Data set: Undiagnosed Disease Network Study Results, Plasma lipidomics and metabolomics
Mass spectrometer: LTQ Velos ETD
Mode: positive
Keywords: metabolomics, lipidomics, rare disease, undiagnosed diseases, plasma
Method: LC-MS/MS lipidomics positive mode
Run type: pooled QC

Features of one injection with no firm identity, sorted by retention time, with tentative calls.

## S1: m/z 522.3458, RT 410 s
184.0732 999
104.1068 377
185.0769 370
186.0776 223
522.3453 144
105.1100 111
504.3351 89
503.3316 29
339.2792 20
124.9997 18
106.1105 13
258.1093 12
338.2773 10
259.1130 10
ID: Probably LPC 18:2, C26H50NO7P, as [M+H]+. What was isolated is the M+2 isotope of that ion.

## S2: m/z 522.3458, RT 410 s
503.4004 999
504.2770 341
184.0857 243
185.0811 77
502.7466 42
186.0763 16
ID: The ion is C26H51NO7P+. What was isolated is the M+2 isotope of that ion.

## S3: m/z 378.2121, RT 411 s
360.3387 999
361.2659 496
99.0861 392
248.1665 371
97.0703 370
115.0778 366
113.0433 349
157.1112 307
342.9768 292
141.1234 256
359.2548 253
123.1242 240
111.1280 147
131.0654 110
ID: Tentative composition C17H32NO8+. A better scan would help confirm this.

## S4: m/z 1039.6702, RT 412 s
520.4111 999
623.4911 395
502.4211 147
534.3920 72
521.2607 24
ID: Tentative composition C52H101N2O14P2+. A better scan would help confirm this. Much of the strong signal is not assigned to this ion.

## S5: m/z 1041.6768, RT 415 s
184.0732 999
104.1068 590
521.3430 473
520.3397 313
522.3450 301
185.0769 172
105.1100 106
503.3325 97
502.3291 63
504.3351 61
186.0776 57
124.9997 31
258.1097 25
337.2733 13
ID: Tentative composition C52H101N2O14P2+. What was isolated is the M+2 isotope of that ion.

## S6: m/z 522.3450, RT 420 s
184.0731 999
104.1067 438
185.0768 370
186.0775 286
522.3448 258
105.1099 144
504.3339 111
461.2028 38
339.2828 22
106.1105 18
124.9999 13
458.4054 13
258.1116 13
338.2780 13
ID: Tentative composition C26H51NO7P+. What was isolated is the M+2 isotope of that ion.

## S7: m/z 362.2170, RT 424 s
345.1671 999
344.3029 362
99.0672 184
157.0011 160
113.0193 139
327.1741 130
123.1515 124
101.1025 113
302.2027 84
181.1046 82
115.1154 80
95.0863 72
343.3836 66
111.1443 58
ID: The ion is C17H32NO7+. A better scan would help confirm this.

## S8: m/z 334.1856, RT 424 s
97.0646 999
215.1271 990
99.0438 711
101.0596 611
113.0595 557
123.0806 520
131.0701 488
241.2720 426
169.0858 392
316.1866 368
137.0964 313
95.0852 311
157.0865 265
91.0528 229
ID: Ion C15H28NO7+, likely [M+NH4]+ of C15H24O7; structure open. A better scan would help confirm this.
Assigned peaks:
m/z 95.0852 C7H11+
m/z 97.0646 C6H9O+
m/z 99.0438 C5H7O2+
m/z 101.0596 C5H9O2+
m/z 113.0595 C6H9O2+
m/z 123.0806 C8H11O+
m/z 131.0701 C6H11O3+
m/z 137.0964 C9H13O+
m/z 157.0865 C8H13O3+
m/z 169.0858 C9H13O3+
m/z 215.1271 C11H19O4+

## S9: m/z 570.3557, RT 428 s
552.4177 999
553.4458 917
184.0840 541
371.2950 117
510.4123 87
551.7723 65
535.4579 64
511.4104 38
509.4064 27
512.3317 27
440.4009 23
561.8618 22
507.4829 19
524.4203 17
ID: Tentative composition C30H53NO7P+. A better scan would help confirm this. Much of the strong signal is not assigned to this ion.

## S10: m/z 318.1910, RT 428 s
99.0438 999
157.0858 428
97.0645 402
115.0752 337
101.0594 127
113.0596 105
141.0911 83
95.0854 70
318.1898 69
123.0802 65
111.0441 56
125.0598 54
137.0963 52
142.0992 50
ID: Ion C15H28NO6+, likely [M+NH4]+ of C15H24O6; structure open.
Possible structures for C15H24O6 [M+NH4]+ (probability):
0.11 CC=COC1C(C2COC(C)(C)O2)OC2OC(C)(C)OC21
0.89 not listed
Assigned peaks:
m/z 95.0854 C7H11+
m/z 97.0645 C6H9O+
m/z 99.0438 C5H7O2+
m/z 101.0594 C5H9O2+
m/z 111.0441 C6H7O2+
m/z 113.0596 C6H9O2+
m/z 115.0752 C6H11O2+
m/z 123.0802 C8H11O+
m/z 125.0598 C7H9O2+
m/z 137.0963 C9H13O+
m/z 141.0911 C8H13O2+
m/z 157.0858 C8H13O3+
m/z 318.1898 C15H28NO6+ precursor

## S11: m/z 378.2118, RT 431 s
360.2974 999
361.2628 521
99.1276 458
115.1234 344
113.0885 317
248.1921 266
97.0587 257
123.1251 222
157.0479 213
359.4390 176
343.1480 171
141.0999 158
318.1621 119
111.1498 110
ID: Tentative composition C17H32NO8+. A better scan would help confirm this.

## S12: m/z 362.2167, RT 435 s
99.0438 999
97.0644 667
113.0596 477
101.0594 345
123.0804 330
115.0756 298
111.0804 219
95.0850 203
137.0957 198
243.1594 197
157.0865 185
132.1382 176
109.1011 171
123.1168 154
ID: Ion C17H32NO7+, likely [M+NH4]+ of C17H28O7; structure open.
Assigned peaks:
m/z 95.0850 C7H11+
m/z 97.0644 C6H9O+
m/z 99.0438 C5H7O2+
m/z 101.0594 C5H9O2+
m/z 109.1011 C8H13+
m/z 111.0804 C7H11O+
m/z 113.0596 C6H9O2+
m/z 115.0756 C6H11O2+
m/z 123.0804 C8H11O+
m/z 123.1168 C9H15+
m/z 137.0957 C9H13O+
m/z 157.0865 C8H13O3+
m/z 243.1594 C13H23O4+

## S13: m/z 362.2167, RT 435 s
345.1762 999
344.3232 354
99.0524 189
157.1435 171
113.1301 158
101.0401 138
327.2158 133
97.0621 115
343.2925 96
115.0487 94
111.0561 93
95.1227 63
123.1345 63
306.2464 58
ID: The ion is C17H32NO7+. A better scan would help confirm this.

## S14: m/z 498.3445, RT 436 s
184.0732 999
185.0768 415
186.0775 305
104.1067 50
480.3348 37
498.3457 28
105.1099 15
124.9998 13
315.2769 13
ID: Tentative composition C24H51NO7P+. What was isolated is the M+2 isotope of that ion.

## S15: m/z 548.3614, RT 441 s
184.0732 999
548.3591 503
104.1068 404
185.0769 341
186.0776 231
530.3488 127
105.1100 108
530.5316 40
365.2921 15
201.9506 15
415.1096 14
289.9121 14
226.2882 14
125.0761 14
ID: Tentatively the lipid LPC 20:3 (C28H52NO7P, [M+H]+). What was isolated is the M+2 isotope of that ion.

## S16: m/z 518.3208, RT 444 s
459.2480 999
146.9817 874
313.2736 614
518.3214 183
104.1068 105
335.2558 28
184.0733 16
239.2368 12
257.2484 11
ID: Tentatively the lipid LPC 16:0 (C24H50NO7P, [M+Na]+).
Assigned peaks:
m/z 104.1068 C5H14NO+
m/z 146.9817 C2H5NaO4P+
m/z 313.2736 C19H37O3+
m/z 459.2480 C21H41NaO7P+ (C3H9N lost)
m/z 518.3214 C24H50NNaO7P+ precursor

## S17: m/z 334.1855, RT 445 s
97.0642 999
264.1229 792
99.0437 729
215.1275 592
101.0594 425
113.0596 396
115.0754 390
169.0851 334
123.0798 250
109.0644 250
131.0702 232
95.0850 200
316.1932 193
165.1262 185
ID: The ion is C15H28NO7+. A better scan would help confirm this.
Assigned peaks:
m/z 95.0850 C7H11+
m/z 97.0642 C6H9O+
m/z 99.0437 C5H7O2+
m/z 101.0594 C5H9O2+
m/z 109.0644 C7H9O+
m/z 113.0596 C6H9O2+
m/z 115.0754 C6H11O2+
m/z 123.0798 C8H11O+
m/z 131.0702 C6H11O3+
m/z 169.0851 C9H13O3+
m/z 215.1275 C11H19O4+
m/z 264.1229 C14H18NO4+ (CH10O3 lost)

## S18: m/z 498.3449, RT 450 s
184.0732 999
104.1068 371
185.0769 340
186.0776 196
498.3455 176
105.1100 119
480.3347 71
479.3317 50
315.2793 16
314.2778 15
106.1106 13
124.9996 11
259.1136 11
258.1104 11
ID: The ion is C24H51NO7P+. Class: Glycerophospholipids. What was isolated is the M+2 isotope of that ion.

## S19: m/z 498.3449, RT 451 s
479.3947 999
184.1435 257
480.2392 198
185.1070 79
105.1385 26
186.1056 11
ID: The ion is C24H51NO7P+. What was isolated is the M+2 isotope of that ion.

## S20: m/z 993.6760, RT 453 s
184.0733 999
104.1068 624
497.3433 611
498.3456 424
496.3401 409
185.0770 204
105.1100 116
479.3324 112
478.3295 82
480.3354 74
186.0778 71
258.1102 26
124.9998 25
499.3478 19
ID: Tentative composition C48H101N2O14P2+. What was isolated is the M+2 isotope of that ion.

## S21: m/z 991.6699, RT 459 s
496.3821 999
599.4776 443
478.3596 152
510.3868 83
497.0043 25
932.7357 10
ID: The ion is C48H101N2O14P2+. A better scan would help confirm this.

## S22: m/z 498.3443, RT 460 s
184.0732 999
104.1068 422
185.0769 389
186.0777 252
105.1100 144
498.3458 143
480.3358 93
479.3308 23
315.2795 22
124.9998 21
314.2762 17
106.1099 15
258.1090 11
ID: Tentative composition C24H51NO7P+. What was isolated is the M+2 isotope of that ion.

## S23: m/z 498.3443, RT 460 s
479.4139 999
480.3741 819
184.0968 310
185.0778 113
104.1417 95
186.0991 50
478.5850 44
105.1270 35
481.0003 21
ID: Tentative composition C27H48NO7+. A better scan would help confirm this. Much of the strong signal is not assigned to this ion.

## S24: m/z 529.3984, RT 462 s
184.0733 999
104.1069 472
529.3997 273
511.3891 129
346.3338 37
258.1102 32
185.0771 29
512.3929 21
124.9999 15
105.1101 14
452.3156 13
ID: Precursor loses H2O to 511.3891. Low-mass fragments fit 104.1069 C5H14NO+. Formula: undetermined. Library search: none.

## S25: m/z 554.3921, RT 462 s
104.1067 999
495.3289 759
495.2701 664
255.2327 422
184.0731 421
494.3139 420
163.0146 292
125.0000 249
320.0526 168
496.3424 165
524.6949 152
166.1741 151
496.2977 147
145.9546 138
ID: Tentative composition C26H57N3O7P+. A better scan would help confirm this.

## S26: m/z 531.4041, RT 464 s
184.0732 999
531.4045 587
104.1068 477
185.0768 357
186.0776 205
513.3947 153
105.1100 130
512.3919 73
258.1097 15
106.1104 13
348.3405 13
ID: Precursor loses H2O to 513.3947. Low-mass fragments fit 104.1068 C5H14NO+. Formula: undetermined. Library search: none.

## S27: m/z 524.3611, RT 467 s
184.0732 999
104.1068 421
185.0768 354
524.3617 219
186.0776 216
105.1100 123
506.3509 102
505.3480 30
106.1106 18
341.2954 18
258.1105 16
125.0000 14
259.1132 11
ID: The ion is C26H53NO7P+. Class: Glycerophospholipids. What was isolated is the M+2 isotope of that ion.

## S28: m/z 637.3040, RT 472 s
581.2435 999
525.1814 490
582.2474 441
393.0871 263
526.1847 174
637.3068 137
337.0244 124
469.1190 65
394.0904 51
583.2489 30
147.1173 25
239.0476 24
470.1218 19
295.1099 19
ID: Tentative composition C33H51O8P2+.
Possible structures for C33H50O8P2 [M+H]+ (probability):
0.47 CC(C)(C)c1ccc(OP2(=O)OCC3(CO2)COP(=O)(Oc2ccc(C(C)(C)C)cc2C(C)(C)C)OC3)c(C(C)(C)C)c1
0.53 not listed
Assigned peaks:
m/z 393.0871 C15H23O8P2+
m/z 469.1190 C21H27O8P2+
m/z 525.1814 C25H35O8P2+
m/z 581.2435 C29H43O8P2+ (C4H8 lost)
m/z 637.3068 C33H51O8P2+ precursor

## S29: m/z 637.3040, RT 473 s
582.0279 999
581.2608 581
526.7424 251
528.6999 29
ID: Tentative composition C33H51O8P2+. Another ion of the same compound would help confirm this. Much of the strong signal is not assigned to this ion.
